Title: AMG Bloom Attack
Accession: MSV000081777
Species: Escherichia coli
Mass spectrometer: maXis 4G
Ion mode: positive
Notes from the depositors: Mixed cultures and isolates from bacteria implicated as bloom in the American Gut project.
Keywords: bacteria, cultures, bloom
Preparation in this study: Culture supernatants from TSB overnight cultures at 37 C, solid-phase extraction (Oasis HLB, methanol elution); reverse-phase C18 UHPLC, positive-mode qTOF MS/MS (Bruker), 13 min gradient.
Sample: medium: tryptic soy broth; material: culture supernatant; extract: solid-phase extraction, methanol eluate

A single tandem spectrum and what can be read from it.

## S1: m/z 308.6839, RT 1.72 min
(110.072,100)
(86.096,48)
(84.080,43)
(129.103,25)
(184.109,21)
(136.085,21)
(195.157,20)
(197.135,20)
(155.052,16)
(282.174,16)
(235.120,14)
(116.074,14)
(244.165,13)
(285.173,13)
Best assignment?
Small ions: 86.096 C5H12N+, 84.080 C5H10N+. Possible markers: 86.096 (leucine or isoleucine immonium), 84.080 (lysine or pipecolate immonium). No formula scored well. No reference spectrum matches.
